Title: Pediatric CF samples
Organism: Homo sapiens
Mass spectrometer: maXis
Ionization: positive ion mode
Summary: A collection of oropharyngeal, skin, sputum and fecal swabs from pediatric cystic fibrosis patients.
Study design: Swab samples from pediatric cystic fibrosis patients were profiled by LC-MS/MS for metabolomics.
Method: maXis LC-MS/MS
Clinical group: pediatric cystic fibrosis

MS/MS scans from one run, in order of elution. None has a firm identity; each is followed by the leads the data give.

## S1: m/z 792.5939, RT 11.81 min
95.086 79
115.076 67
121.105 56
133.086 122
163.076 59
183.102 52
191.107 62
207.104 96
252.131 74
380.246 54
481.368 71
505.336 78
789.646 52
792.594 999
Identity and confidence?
Ion formula C44H83NNaO9+; adduct and structure open. Another ion of the same compound would help confirm this.

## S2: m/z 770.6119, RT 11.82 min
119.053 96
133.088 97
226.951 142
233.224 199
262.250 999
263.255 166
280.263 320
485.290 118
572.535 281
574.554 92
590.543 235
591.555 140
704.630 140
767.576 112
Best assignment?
Ion formula C44H84NO9+; adduct and structure open.

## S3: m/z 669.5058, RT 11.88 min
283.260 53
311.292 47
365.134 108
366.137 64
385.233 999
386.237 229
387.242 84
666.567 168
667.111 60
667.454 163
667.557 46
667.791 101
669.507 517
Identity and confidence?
Ion formula probably C42H69O6+. This scan alone may not settle the call. Much of the strong signal is not assigned to this ion.

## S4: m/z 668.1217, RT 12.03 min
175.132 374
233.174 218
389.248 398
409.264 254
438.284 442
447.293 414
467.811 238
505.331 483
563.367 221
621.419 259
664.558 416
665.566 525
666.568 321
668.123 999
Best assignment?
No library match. No confident formula.

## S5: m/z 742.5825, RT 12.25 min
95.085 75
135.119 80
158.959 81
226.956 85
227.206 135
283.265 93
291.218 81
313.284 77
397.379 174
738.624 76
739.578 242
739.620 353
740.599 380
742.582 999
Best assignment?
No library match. No confident formula. Fragments with one fitting formula: 95.085 C7H11+.

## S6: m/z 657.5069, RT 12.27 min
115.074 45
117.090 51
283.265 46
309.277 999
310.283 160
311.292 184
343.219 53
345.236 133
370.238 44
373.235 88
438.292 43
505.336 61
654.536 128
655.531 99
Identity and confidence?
Ion formula probably C39H70NaO6+. Another ion of the same compound would help confirm this. (p = 0.64).
Peaks: 117.090: C6H13O2+; 309.277: C20H37O2+; 311.292: C20H39O2+; 373.235: C21H34NaO4+

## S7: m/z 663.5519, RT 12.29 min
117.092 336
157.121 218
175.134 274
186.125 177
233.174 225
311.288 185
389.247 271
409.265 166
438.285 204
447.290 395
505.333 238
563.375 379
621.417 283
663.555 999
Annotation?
Ion formula probably C41H75O6+. This scan alone may not settle the call. Much of the strong signal is not assigned to this ion.

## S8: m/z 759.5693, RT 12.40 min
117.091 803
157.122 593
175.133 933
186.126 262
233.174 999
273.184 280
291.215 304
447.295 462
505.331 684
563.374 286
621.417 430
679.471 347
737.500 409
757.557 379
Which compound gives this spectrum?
Ion formula probably C42H81NO8P+. The selected precursor is its M+1 isotope peak.
